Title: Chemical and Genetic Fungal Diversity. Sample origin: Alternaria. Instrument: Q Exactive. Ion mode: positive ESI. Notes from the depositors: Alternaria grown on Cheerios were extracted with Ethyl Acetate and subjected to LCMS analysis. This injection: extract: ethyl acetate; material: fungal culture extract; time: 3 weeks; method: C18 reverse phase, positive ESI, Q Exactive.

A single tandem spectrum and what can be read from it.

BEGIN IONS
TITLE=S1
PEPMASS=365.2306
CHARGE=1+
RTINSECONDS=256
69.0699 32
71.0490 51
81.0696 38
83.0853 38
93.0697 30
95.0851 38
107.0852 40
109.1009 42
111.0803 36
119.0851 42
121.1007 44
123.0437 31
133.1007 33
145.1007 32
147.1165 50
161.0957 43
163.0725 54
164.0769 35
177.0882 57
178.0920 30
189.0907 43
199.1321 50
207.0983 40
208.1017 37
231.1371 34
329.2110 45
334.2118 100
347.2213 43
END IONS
Ion C21H33O5+, likely [M+H]+ of C21H32O5; structure open. Estimated probability 0.75.
Peaks: 347.2213 = C21H31O4+ loss of H2O | 329.2110 = C21H29O3+ loss of 2 H2O | 231.1371 = C15H19O2+ loss of C6H14O3 | 199.1321 = C11H19O3+ loss of C10H14O2 | 189.0907 = C12H13O2+ loss of C9H20O3 | 161.0957 = C11H13O+ | 147.1165 = C11H15+ | 145.1007 = C11H13+ | 133.1007 = C10H13+ | 123.0437 = C7H7O2+ | 121.1007 = C9H13+ | 119.0851 = C9H11+ | 111.0803 = C7H11O+ | 109.1009 = C8H13+ | 107.0852 = C8H11+ | 95.0851 = C7H11+ | 93.0697 = C7H9+ | 83.0853 = C6H11+ | 81.0696 = C6H9+ | 71.0490 = C4H7O+ | 69.0699 = C5H9+
